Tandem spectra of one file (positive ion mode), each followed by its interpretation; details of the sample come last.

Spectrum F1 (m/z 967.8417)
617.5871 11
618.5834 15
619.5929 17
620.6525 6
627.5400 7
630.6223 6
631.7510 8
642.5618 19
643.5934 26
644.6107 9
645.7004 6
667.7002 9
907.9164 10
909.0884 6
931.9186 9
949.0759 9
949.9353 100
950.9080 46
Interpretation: Tentative composition C61H111N2O6+. Another ion of the same compound would help confirm this. Elutes at 28.1 min.

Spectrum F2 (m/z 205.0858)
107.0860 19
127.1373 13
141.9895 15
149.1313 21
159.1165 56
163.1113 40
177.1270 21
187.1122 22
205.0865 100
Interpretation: Tentative composition C12H13O3+. This scan alone may not settle the call. Elutes at 29.0 min.

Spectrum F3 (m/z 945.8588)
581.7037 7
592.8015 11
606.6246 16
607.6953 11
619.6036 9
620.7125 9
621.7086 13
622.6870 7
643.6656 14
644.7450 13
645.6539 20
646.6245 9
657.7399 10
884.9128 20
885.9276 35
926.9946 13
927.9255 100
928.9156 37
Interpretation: Composition C59H113N2O6+; not identified further. Another ion of the same compound would help confirm this. Some main peaks are unassigned, so the spectrum may be mixed. Elutes at 28.9 min.

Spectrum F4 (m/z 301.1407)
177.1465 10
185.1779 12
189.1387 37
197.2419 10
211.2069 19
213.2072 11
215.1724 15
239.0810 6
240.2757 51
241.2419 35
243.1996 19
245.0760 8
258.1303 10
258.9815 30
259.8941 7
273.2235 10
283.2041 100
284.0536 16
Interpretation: Composition C16H22NaO4+; not identified further. Another ion of the same compound would help confirm this. Some main peaks are unassigned, so the spectrum may be mixed. Elutes at 29.1 min.

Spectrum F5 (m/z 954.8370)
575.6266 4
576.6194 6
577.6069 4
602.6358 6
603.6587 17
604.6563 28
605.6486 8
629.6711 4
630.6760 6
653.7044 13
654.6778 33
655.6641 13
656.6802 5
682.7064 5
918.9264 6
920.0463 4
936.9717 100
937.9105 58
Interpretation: Tentative composition C61H110NO6+. The selected precursor is its M+2 isotope peak. Elutes at 28.1 min.

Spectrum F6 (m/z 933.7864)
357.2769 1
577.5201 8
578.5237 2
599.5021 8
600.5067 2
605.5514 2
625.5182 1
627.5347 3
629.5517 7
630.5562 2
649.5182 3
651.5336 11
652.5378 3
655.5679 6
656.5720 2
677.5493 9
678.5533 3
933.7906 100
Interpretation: Ion C59H106NaO6+, likely [M+Na]+ of C59H106O6; structure open. Likely class: Glycerolipids. Elutes at 28.5 min.

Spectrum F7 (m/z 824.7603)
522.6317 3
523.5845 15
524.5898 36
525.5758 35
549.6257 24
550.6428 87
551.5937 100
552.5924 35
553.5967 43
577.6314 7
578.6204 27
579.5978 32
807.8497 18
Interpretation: Tentative composition C51H100NO6+. The selected precursor is its M+2 isotope peak. Elutes at 27.8 min.

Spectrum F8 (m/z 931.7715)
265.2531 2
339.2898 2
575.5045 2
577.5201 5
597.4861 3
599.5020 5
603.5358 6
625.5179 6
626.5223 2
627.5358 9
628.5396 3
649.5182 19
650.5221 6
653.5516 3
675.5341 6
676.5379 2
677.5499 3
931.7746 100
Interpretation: Ion C59H104NaO6+, likely [M+Na]+ of C59H104O6; structure open. Likely class: Glycerolipids. Elutes at 28.0 min.

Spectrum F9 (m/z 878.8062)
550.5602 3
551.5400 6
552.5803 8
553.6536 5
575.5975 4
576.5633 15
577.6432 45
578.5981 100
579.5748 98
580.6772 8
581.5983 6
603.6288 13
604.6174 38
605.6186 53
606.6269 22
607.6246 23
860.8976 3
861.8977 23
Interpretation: Tentative composition C55H106NO6+. The selected precursor is its M+2 isotope peak. Elutes at 28.4 min.

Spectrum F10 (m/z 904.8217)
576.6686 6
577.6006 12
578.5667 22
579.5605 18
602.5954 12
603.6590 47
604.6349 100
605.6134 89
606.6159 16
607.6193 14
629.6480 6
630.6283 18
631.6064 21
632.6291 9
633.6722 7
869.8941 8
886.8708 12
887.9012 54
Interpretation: Tentative composition C57H108NO6+. The selected precursor is its M+2 isotope peak. Elutes at 28.4 min.

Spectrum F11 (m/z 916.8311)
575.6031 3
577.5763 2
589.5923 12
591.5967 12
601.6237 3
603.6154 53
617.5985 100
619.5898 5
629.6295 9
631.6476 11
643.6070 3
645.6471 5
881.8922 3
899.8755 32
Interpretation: Tentative composition C58H110NO6+. This scan alone may not settle the call. Elutes at 28.5 min.

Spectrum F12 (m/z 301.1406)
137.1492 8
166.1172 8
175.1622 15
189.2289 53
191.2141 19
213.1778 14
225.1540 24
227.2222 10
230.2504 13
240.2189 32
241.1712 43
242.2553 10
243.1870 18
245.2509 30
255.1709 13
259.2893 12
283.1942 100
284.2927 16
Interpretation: Composition C16H22NaO4+; not identified further. Another ion of the same compound would help confirm this. Some main peaks are unassigned, so the spectrum may be mixed. Elutes at 28.6 min.

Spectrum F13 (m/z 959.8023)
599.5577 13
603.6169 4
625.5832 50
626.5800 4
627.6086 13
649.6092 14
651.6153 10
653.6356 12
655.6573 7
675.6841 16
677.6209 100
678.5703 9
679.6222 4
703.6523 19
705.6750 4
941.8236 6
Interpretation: Tentative composition C61H108NaO6+. Elutes at 28.5 min.

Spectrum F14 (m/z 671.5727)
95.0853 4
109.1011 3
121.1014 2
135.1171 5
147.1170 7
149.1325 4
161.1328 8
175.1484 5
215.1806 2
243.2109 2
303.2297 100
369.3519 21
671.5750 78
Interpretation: Tentatively the lipid CE 18:2 (C45H76O2, [M+Na]+). Elutes at 28.7 min.

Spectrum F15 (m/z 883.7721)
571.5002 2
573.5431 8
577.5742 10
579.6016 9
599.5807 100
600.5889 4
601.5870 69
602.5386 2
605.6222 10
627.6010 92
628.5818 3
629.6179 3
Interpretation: Composition C55H104NaO6+; not identified further. This scan alone may not settle the call. Elutes at 28.9 min.

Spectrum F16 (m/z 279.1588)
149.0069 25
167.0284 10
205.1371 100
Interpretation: Composition C16H23O4+; not identified further. This scan alone may not settle the call. Some main peaks are unassigned, so the spectrum may be mixed. Elutes at 29.1 min.

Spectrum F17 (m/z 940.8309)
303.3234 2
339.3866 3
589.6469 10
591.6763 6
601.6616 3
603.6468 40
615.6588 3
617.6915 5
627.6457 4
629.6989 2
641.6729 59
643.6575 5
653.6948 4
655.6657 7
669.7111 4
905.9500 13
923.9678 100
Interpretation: Tentative composition C60H110NO6+. Some main peaks are unassigned, so the spectrum may be mixed. Elutes at 28.2 min.

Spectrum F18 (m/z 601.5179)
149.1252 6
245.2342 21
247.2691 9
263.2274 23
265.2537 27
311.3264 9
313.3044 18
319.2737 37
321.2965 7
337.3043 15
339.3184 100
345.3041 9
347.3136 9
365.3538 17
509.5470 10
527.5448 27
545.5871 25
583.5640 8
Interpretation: Tentative composition C39H69O4+. This scan alone may not settle the call. Some main peaks are unassigned, so the spectrum may be mixed. Elutes at 27.9 min.

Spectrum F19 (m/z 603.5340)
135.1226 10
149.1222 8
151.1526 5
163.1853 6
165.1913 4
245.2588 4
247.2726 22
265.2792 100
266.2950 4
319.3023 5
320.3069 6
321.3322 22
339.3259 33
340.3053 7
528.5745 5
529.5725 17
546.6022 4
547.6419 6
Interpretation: Tentative composition C39H71O4+. Elutes at 27.8 min.

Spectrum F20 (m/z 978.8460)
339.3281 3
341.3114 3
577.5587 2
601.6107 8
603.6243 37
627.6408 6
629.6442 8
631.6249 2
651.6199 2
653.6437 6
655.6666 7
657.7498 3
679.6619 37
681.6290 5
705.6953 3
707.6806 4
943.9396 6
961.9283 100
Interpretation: Composition C63H112NO6+; not identified further. This scan alone may not settle the call. Some main peaks are unassigned, so the spectrum may be mixed. Elutes at 28.1 min.

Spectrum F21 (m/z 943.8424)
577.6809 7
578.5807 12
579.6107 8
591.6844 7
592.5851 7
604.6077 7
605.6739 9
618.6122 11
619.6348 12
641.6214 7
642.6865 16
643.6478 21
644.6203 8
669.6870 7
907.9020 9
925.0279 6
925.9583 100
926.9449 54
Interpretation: Tentative composition C59H111N2O6+. Another ion of the same compound would help confirm this. Some main peaks are unassigned, so the spectrum may be mixed. Elutes at 28.3 min.

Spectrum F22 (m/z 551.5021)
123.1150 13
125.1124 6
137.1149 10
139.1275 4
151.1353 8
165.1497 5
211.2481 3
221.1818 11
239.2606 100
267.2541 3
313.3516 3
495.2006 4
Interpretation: Tentative composition C35H67O4+. This scan alone may not settle the call. Elutes at 28.3 min.

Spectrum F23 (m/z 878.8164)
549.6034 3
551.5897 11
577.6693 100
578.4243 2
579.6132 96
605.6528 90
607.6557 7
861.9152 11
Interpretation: Composition C55H108NO6+; not identified further. This scan alone may not settle the call. Elutes at 28.9 min.

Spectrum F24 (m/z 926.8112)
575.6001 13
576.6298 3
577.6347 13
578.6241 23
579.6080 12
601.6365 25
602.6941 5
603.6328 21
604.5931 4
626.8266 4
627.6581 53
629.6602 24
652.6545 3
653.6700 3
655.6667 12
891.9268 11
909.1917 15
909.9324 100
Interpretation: Tentative composition C59H108NO6+. This scan alone may not settle the call. Elutes at 27.9 min.

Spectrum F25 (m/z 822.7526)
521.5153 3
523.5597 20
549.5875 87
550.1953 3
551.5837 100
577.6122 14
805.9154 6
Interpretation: Tentative composition C51H100NO6+. This scan alone may not settle the call. Elutes at 27.9 min.

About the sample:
Sample origin: Homo sapiens
Mass spectrometer: LTQ Orbitrap Velos
Sample: extract: chloroform/methanol lipid phase (MPLEx); time: 8 h; treatment: mock infection (no virus); method: lipidomics LC-MS/MS positive mode, LTQ Orbitrap Velos; material: hepatocarcinoma cell line cells
Dataset: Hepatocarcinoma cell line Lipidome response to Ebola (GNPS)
Keywords: omics, lipidomics, Ebola
